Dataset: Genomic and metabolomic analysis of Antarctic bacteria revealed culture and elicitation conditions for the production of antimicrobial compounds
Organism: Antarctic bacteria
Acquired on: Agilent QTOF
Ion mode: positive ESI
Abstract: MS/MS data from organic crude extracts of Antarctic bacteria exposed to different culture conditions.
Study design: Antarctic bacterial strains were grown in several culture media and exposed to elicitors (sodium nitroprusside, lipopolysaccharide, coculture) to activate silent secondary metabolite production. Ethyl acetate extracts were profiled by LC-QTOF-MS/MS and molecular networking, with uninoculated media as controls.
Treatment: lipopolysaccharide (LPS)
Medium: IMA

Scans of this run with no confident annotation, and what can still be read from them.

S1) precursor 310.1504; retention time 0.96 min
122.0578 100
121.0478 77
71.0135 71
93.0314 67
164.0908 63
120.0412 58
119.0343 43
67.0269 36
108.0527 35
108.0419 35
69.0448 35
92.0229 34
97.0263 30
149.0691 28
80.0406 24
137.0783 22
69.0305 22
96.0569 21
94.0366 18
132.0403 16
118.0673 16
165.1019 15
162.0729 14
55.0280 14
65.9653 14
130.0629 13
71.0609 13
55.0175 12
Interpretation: Ion formula C13H20N5O4+; adduct and structure open. Likely class: Purine nucleosides. A better scan would help confirm this.
Fragment ions: 165.1019 C9H13N2O+ (loss of C4H7N3O3); 164.0908 C6H14NO4+ (loss of C7H6N4); 132.0403 C3H6N3O3+ (loss of C10H14N2O); 92.0229 C4H2N3+; 71.0609 C3H7N2+; 71.0135 C3H3O2+; 69.0448 C3H5N2+; 55.0280 C2H3N2+; 55.0175 C3H3O+

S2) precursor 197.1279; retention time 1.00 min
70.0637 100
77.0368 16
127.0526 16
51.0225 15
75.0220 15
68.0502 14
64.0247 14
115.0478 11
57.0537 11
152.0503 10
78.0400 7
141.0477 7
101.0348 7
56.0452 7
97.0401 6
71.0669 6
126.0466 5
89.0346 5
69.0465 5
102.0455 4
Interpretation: C10H17N2O2+; most likely C10H16N2O2 as [M+H]+. No structure assigned.
Fragment ions: 101.0348 C3H5N2O2+ (loss of C7H12); 97.0401 C4H5N2O+ (loss of C6H12O); 89.0346 C2H5N2O2+ (loss of C8H12); 77.0368 C6H5+ (loss of C4H12N2O2); 70.0637 C4H8N+ (loss of C6H9NO2); 68.0502 C4H6N+ (loss of C6H11NO2); 51.0225 C4H3+ (loss of C6H14N2O2)

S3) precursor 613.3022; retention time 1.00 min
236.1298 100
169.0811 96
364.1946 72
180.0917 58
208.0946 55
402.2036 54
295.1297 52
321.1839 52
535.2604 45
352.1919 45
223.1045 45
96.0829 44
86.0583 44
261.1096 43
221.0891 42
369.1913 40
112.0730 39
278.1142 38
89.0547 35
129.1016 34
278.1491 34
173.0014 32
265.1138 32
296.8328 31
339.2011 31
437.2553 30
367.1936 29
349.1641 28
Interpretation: Fragments with one fitting formula: 86.0583 C4H8NO+. Formula: undetermined. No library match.
